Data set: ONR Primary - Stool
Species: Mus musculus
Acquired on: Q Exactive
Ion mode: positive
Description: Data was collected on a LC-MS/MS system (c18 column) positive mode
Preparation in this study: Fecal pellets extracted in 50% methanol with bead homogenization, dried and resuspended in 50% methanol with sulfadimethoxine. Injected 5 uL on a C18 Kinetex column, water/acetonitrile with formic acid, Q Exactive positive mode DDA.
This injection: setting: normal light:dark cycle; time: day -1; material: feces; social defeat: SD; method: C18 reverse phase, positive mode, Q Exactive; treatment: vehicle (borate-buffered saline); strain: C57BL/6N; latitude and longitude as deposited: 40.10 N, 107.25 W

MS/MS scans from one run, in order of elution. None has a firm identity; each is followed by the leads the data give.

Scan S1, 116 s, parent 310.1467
Dominant (>50%)	146.0270 [C5H8NO2S+ (C11H16O lost)]	310.1468 [C16H24NO3S+ precursor]
Intermediate (10-50%)	100.0215 [C4H6NS+]
Minor (<10%)	69.9376	98.0260	203.9754	244.1535	288.0462
-> Likely formula C16H23NO3S ([M+H]+, ion C16H24NO3S+). This scan alone may not settle the call. (p = 0.70)

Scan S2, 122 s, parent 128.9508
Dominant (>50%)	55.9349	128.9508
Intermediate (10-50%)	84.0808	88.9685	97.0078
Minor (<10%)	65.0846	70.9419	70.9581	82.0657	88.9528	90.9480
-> Likely inorganic or metal-containing ion. (p = 0.80)

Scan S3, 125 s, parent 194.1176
Dominant (>50%)	135.0441 [C8H7O2+ (C3H9N lost)]	194.1176 [C11H16NO2+ precursor]
Intermediate (10-50%)	58.0656 [C3H8N+ (C8H8O2 lost)]
Minor (<10%)	59.0732	85.9882	107.0490 [C7H7O+ (C4H9NO lost)]	109.0075	133.9212
-> Tentatively (4-carboxyphenyl)methyl-trimethylazanium, C[N+](C)(C)Cc1ccc(C(=O)O)cc1 (C11H16NO2, [M]+). (p = 0.58).
Candidates for C11H16NO2 [M]+, with the chance of each: 58% (4-carboxyphenyl)methyl-trimethylazanium, C[N+](C)(C)Cc1ccc(C(=O)O)cc1; 6% (3-carboxyphenyl)methyl-trimethylazanium, C[N+](C)(C)Cc1cccc(C(=O)O)c1; 36% other

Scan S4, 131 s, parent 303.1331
Dominant (>50%)	195.0917 [C13H11N2+ (C3H8O4 lost)]	285.1230 [C16H17N2O3+ (H2O lost)]	303.1341 [C16H19N2O4+ precursor]
Minor (<10%)	55.0865	143.0701 [C7H11O3+ (C9H8N2O lost)]	186.9302	207.0908 [C14H11N2+ (C2H8O4 lost)]	280.0120	293.8316
-> Tentatively Aspergillspin B, OCC(O)C(O)CC(O)c1nccc2c1[nH]c1ccccc12 (C16H18N2O4, [M+H]+). (p = 0.53).
Candidates for C16H18N2O4 [M+H]+, with the chance of each: 53% Aspergillspin B, OCC(O)C(O)CC(O)c1nccc2c1[nH]c1ccccc12; 47% other

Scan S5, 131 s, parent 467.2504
Dominant (>50%)	467.2498 [C22H35N4O7+ precursor]
Intermediate (10-50%)	318.2172 [C18H28N3O2+ (C4H7NO5 lost)]	362.2071 [C19H28N3O4+ (C3H7NO3 lost)]
Minor (<10%)	60.8855	66.9307	84.0810 [C5H10N+]	86.0965 [C5H12N+]	191.1178 [C11H15N2O+]	252.1694 [C13H22N3O2+]	340.8144	423.2609 [C21H35N4O5+ (CO2 lost)]	425.2399 [C20H33N4O6+ (C2H2O lost)]
-> Likely formula C22H34N4O7 ([M+H]+, ion C22H35N4O7+). Likely class: Carboxylic acids and derivatives. This scan alone may not settle the call. (p = 0.75).
Candidates for C22H34N4O7 [M+H]+, with the chance of each: 11% CC(=O)NC(CCCCN=c1ccn(CCCCC(NC(C)=O)C(=O)O)c(C)c1O)C(=O)O; 89% other

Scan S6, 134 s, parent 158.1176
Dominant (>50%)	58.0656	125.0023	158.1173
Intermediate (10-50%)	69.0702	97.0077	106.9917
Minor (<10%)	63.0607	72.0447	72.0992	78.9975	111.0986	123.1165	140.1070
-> Likely formula C8H15NO2 ([M+H]+, ion C8H16NO2+).

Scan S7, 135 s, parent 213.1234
Dominant (>50%)	70.0654 [C4H8N+ (C6H9NO3 lost)]
Intermediate (10-50%)	91.0542 [C7H7+ (C3H10N2O3 lost)]	116.0706 [C5H10NO2+ (C5H7NO lost)]	213.1232 [C10H17N2O3+ precursor]
Minor (<10%)	53.9390	61.0023	79.0614	84.9599	103.0832
-> [M+H]+ of C10H16N2O3; a weak lead is Pro-Pro, O=C(O)C1CCCN1C(=O)C1CCCN1 or something close to it. Likely class: Carboxylic acids and derivatives. (p = 0.59).
Candidates for C10H16N2O3 [M+H]+, with the chance of each: 59% Pro-Pro, O=C(O)C1CCCN1C(=O)C1CCCN1; 41% other

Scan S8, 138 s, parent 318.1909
Dominant (>50%)	85.0284 [C4H5O2+]	175.0967 [C8H15O4+ (C7H13NO2 lost)]	318.1904 [C15H28NO6+ precursor]
Intermediate (10-50%)	60.0812 [C3H10N+]	83.0857 [C6H11+]	111.0803 [C7H11O+]	157.0862 [C8H13O3+ (C7H15NO3 lost)]	259.1172 [C12H19O6+ (C3H9N lost)]
Minor (<10%)	114.0658	139.0753 [C8H11O2+ (C7H17NO4 lost)]	144.1017 [C7H14NO2+ (C8H14O4 lost)]	165.9551	174.1914
-> Tentatively the lipid CAR 8:1;O2 (C15H27NO6, [M+H]+). (p = 0.68)

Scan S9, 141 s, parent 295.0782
Dominant (>50%)	91.0542 [C7H7+]
Intermediate (10-50%)	58.0656 [C3H8N+]	92.0574	202.1437	278.1030	295.0783 [C10H19N2O4S2+ precursor]
Minor (<10%)	70.9846	129.0138	153.9460	160.1416	169.1742	236.0894
-> Likely formula C10H18N2O4S2 ([M+H]+, ion C10H19N2O4S2+). This scan alone may not settle the call. (p = 0.75).
Candidates for C10H18N2O4S2 [M+H]+, with the chance of each: 34% CCC(C)C1=NC(C(=O)NCCS(=O)(=O)O)CS1; 66% other

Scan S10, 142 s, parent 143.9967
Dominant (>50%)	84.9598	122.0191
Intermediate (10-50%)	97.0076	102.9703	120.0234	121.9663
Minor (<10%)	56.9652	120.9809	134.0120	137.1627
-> Likely inorganic or metal-containing ion. This scan alone may not settle the call. (p = 0.78)

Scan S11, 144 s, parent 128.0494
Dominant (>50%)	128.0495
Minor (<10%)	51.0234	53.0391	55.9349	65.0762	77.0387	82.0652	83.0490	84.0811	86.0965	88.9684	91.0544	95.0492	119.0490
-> Tentative composition C9H6N+. Another ion of the same compound would help confirm this.

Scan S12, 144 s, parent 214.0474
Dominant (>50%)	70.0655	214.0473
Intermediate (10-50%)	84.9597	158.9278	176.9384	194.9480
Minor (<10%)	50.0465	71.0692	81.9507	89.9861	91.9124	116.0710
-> Tentative composition C10H9NNaO3+. Another ion of the same compound would help confirm this.

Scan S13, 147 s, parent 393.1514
Dominant (>50%)	216.0881 [C10H10N5O+ (C6H11NO5 lost)]	300.1087 [C14H14N5O3+ (C2H7NO3 lost)]
Intermediate (10-50%)	240.0879 [C12H10N5O+ (C4H11NO5 lost)]	393.1531 [C16H21N6O6+ precursor]
Minor (<10%)	117.0547	153.9928	204.0880 [C9H10N5O+ (C7H11NO5 lost)]	217.0910	225.0638	230.1042 [C11H12N5O+ (C5H9NO5 lost)]	246.0980	258.0978	268.0837	301.1122	333.1329	361.1244 [C15H17N6O5+ (CH4O lost)]	375.1395
-> Tentatively COC(=O)NC(C(=O)OC)C(O)Cc1c(C)nc2n(C)c3nc[nH]c3c(=O)n12 (C16H20N6O6, [M+H]+). Likely class: Carboxylic acids and derivatives. (p = 0.67).
Candidates for C16H20N6O6 [M+H]+, with the chance of each: 67% COC(=O)NC(C(=O)OC)C(O)Cc1c(C)nc2n(C)c3nc[nH]c3c(=O)n12; 3% COC(=O)NC(CC(O)c1c(C)nc2n(C)c3nc[nH]c3c(=O)n12)C(=O)OC (in silico); 30% other

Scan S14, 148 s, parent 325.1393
Dominant (>50%)	191.0814 [C10H11N2O2+ from *n1c(=O)c(=O)[nH]c2cc(C)c(C)cc21]
Intermediate (10-50%)	81.0335 [C5H5O+]	307.1269	325.1360 [C15H21N2O6+ precursor]
Minor (<10%)	69.0338	71.0495 [C4H7O+]	84.0807 [C5H10N+]	86.0965 [C5H12N+]	91.9115	99.0440 [C5H7O2+]	172.9345	175.0866 [C10H11N2O+ (C5H10O5 lost)]	217.0504
-> Likely Quinoxalinedione + 2Methyl +, Cc1cc2[nH]c(=O)c(=O)n(CC(O)C(O)C(O)CO)c2cc1C (C15H20N2O6, [M+H]+). Likely class: Diazanaphthalenes. (p = 0.83).
Candidates for C15H20N2O6 [M+H]+, with the chance of each: 83% Quinoxalinedione + 2Methyl +, Cc1cc2[nH]c(=O)c(=O)n(CC(O)C(O)C(O)CO)c2cc1C; 17% other

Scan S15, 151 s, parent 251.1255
Dominant (>50%)	91.0543 [C7H7+ (C5H13NaO4 lost)]	251.1248 [C12H20NaO4+ precursor]
Intermediate (10-50%)	158.1174	233.1148 [C12H18NaO3+ (H2O lost)]
Minor (<10%)	140.8831	158.0036	176.0431
-> Likely formula C12H20O4 ([M+Na]+, ion C12H20NaO4+). (p = 0.71)

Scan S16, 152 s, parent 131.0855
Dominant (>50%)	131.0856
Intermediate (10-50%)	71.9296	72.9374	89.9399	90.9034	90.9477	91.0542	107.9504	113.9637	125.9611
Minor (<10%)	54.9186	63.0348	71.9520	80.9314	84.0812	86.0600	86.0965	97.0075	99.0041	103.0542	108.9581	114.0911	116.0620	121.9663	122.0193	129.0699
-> Precursor loses C2H4 to 103.0542. Low-mass fragments fit 129.0699 C10H9+, 103.0542 C8H7+, 91.0542 C7H7+.

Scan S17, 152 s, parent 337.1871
Dominant (>50%)	207.0653 [C11H11O4+ (C5H14N4 lost)]	337.1874 [C16H25N4O4+ precursor]
Intermediate (10-50%)	114.1027 [C5H12N3+]	175.0392 [C10H7O3+ (C6H18N4O lost)]
Minor (<10%)	72.0808	93.8684	97.0768	115.0867	131.1294 [C5H15N4+]	147.0441	182.8285	208.0668	249.7161	278.1371	320.1600
-> Tentatively Sinapoylagmatine, COc1cc(C=CC(=O)NCCCCN=C(N)N)cc(OC)c1O (C16H24N4O4, [M+H]+). Likely class: Cinnamic acids and derivatives. (p = 0.64).
Candidates for C16H24N4O4 [M+H]+, with the chance of each: 64% Sinapoylagmatine, COc1cc(C=CC(=O)NCCCCN=C(N)N)cc(OC)c1O; 36% other

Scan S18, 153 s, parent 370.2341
Dominant (>50%)	370.2342 [C18H32N3O5+ precursor]
Intermediate (10-50%)	110.0714 [C5H8N3+]	156.0772 [C6H10N3O2+]	324.2265 [C17H30N3O3+ (CH2O2 lost)]
Minor (<10%)	66.9652	155.8354	261.2973	269.8355
-> Tentative composition C18H32N3O5+. Likely class: Carboxylic acids and derivatives. (p = 0.84)

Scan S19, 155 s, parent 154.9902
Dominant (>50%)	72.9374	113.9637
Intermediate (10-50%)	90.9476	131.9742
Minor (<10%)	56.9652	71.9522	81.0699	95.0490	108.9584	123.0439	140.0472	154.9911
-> Likely inorganic or metal-containing ion. (p = 0.80)
